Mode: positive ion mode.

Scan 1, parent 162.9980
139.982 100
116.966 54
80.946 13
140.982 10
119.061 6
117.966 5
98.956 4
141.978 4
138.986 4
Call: Likely inorganic or metal-containing ion. Confidence 0.80. Retention time: 2.2 min.

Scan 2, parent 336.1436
336.143 100 C16H19N5NaO2+ precursor
214.059 9 C9H9N3NaO2+
319.118 3 C16H16N4NaO2+ loss of NH3
104.867 1
89.061 1
291.041 1
265.069 1 C12H10N4NaO2+ loss of C4H9N
Call: Ion C16H19N5NaO2+, likely [M+Na]+ of C16H19N5O2; structure open. This scan alone may not settle the call. Confidence 0.83. Retention time: 2.2 min.

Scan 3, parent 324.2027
88.076 100
279.145 50 C12H23O7+ loss of C2H7N
192.077 27
103.039 11 C4H7O3+
89.061 9 C4H9O2+
87.046 7
280.152 7
217.110 7
103.077 6
117.056 6
89.080 5
175.062 4
133.086 3
173.081 3
Call: Ion formula C14H30NO7+; adduct and structure open. This scan alone may not settle the call. Confidence 0.92. Retention time: 2.2 min.

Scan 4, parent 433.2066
155.070 100
433.207 38 C20H33O10+ precursor
173.081 23 C8H13O4+
217.107 15 C10H17O5+
111.044 15 C6H7O2+
156.074 10
389.181 8 C18H29O9+ loss of C2H4O
83.050 7 C5H7O+
127.076 5 C7H11O2+
129.055 5 C6H9O3+
Call: Tentatively 1,4,7,14,17,20-hexaoxacyclohexacosane-8,13,21,26-tetrone, O=C1CCCCC(=O)OCCOCCOC(=O)CCCCC(=O)OCCOCCO1 (C20H32O10, [M+H]+). Class: Carboxylic acids and derivatives. Confidence 0.67. Retention time: 2.2 min.
Candidates for C20H32O10 [M+H]+, with the chance of each: 1,4,7,14,17,20-hexaoxacyclohexacosane-8,13,21,26-tetrone, O=C1CCCCC(=O)OCCOCCOC(=O)CCCCC(=O)OCCOCCO1, p=0.67; not listed, p=0.33

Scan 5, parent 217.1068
217.106 100 C10H17O5+ precursor
155.070 91
173.081 65 C8H13O4+ loss of C2H4O
111.044 47 C6H7O2+
194.943 42
129.055 21 C6H9O3+ loss of C4H8O2
83.050 17 C5H7O+
101.060 15 C5H9O2+
89.060 10 C4H9O2+
156.074 10
199.097 9 C10H15O4+ loss of H2O
174.084 8
201.066 8
172.955 5
212.957 5
127.077 4
112.049 4
149.073 4
89.025 4
85.066 3
87.045 3
Call: Tentatively Lactone G (AA-DEG), O=C1CCCCC(=O)OCCOCCO1 (C10H16O5, [M+H]+). Confidence 0.62. Retention time: 2.2 min.
Candidates for C10H16O5 [M+H]+, with the chance of each: Lactone G (AA-DEG), O=C1CCCCC(=O)OCCOCCO1, p=0.62; not listed, p=0.38

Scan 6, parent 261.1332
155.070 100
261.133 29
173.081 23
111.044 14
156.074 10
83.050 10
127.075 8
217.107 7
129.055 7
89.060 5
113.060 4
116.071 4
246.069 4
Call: Likely magnesium adduct ion: MgC12H19N3O2+. Confidence 0.65. Retention time: 2.2 min.

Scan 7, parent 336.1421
336.143 100 C16H19N5NaO2+ precursor
214.058 13 C9H9N3NaO2+
319.115 3 C16H16N4NaO2+ loss of NH3
145.074 2 C7H10N2Na+
188.080 2 C8H11N3NaO+
215.065 1
Call: Ion C16H19N5NaO2+, likely [M+Na]+ of C16H19N5O2; structure open. Confidence 0.82. Retention time: 2.3 min.

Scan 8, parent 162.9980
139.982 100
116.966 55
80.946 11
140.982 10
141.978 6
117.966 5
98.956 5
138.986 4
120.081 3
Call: Likely inorganic or metal-containing ion. Confidence 0.80. Retention time: 2.3 min.

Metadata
Species: Homo sapiens
MS platform: Q Exactive
Preparation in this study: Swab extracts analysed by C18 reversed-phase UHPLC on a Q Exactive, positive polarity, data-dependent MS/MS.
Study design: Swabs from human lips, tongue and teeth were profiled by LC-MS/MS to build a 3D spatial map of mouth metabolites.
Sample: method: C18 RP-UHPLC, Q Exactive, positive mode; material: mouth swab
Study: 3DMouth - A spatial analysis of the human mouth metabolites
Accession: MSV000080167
